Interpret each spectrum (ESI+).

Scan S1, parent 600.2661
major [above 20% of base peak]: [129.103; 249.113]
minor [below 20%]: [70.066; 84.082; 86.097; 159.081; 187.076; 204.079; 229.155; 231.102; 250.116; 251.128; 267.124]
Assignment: Ion C28H42NO13+, likely [M+NH4]+ of C28H38O13; structure open. Likely class: Lignan glycosides. (p = 1.00). Eluted at 8.6 min.
Ranked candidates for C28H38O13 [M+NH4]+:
- Lyoniresinol 9'-glucoside, COc1cc(C2c3c(cc(OC)c(O)c3OC)CC(CO)C2COC2OC(CO)C(O)C(O)C2O)cc(OC)c1O: 0.30
- Lyoniresinol 9-glucoside, COc1cc(C2c3c(cc(OC)c(O)c3OC)CC(COC3OC(CO)C(O)C(O)C3O)C2CO)cc(OC)c1O: 0.04
- none of these: 0.66
Annotated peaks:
- 267.124 C14H19O5+
- 249.113 C14H17O4+
- 187.076 C12H11O2+
- 159.081 C11H11O+

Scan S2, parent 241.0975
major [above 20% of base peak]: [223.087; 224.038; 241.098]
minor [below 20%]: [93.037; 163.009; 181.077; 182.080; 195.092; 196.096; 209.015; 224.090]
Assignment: [M+H]+ of C14H12N2O2; best candidate, uncertain: O=C(O)CCc1nccc2c1[nH]c1ccccc12. (p = 0.51). Eluted at 8.6 min.
Ranked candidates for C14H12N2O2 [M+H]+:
- O=C(O)CCc1nccc2c1[nH]c1ccccc12: 0.51
- 1-[3-(hydroxymethyl)-9H-pyrido[3,4-b]indol-1-yl]ethanone, CC(=O)c1nc(CO)cc2c1[nH]c1ccccc12: 0.08
- 3-(5H-pyrido[4,3-b]indol-6-yl)propanoic acid, O=C(O)CCc1cccc2c1[nH]c1ccncc12: 0.03
- none of these: 0.38
Annotated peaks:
- 241.098 C14H13N2O2+ (precursor)
- 223.087 C14H11N2O+ (H2O lost)
- 195.092 C13H11N2+ (CH2O2 lost)
- 181.077 C12H9N2+ (C2H4O2 lost)

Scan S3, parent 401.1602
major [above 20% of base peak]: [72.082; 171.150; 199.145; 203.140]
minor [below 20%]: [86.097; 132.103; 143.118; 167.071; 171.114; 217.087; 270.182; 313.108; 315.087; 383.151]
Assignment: Best ion formula, uncertain: C22H25O7+. This scan alone may not settle the call. Some main peaks are unassigned, so the spectrum may be mixed. Eluted at 8.6 min.

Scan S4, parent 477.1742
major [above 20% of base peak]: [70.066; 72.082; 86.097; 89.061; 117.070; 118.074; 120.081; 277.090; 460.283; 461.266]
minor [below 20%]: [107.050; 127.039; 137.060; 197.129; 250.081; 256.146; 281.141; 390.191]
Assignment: By mass alone: 127.039 C6H7O3+, 120.081 C8H10N+, 117.070 C9H9+, 107.050 C7H7O+, 89.061 C4H9O2+, 86.097 C5H12N+, 72.082 C4H10N+, 70.066 C4H8N+. Commonly read as 120.081 (phenylalanine immonium), 89.061 (polyethylene glycol unit), 86.097 (leucine or isoleucine immonium), though other structures fit. Eluted at 8.6 min.

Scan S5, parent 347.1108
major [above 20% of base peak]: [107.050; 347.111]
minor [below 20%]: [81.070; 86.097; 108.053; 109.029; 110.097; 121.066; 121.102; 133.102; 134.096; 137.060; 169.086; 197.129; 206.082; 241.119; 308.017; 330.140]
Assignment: Best ion formula, uncertain: C16H20NaO7+. This scan alone may not settle the call. (p = 0.80). Eluted at 8.6 min.
Annotated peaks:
- 347.111 C16H20NaO7+ (precursor)
- 137.060 C8H9O2+
- 133.102 C10H13+
- 121.102 C9H13+
- 121.066 C8H9O+
- 109.029 C6H5O2+
- 107.050 C7H7O+
- 81.070 C6H9+

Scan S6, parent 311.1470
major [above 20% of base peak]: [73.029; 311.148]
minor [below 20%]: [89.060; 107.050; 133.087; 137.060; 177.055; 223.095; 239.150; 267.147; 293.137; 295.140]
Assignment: Best ion formula, uncertain: C14H24NaO6+. (p = 0.51). Eluted at 8.6 min.
Annotated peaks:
- 311.148 C14H24NaO6+ (precursor)
- 239.150 C10H23O6+ (C4HNa lost)
- 223.095 C10H16NaO4+ (C4H8O2 lost)
- 137.060 C8H9O2+
- 133.087 C6H13O3+
- 107.050 C7H7O+
- 89.060 C4H9O2+
- 73.029 C3H5O2+

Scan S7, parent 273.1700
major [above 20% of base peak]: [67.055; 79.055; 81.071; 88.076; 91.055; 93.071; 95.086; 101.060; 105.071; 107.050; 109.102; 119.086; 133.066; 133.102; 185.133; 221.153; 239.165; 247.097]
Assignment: By mass alone: 109.102 C8H13+, 101.060 C5H9O2+, 95.086 C7H11+, 93.071 C7H9+, 88.076 C4H10NO+, 81.071 C6H9+, 79.055 C6H7+. Eluted at 8.6 min.

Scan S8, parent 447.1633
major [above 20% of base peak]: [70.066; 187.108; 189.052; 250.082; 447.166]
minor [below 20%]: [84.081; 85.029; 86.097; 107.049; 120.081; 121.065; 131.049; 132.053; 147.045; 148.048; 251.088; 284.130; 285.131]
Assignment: By mass alone: 131.049 C9H7O+, 120.081 C8H10N+, 107.049 C7H7O+, 86.097 C5H12N+, 85.029 C4H5O2+, 84.081 C5H10N+, 70.066 C4H8N+. Commonly read as 120.081 (phenylalanine immonium), 86.097 (leucine or isoleucine immonium), 84.081 (lysine or pipecolate immonium), though other structures fit. Eluted at 8.6 min.

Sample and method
Organism or sample type: Cyrtopodium glutiniferum
Mass spectrometer: Q Exactive Plus
Preparation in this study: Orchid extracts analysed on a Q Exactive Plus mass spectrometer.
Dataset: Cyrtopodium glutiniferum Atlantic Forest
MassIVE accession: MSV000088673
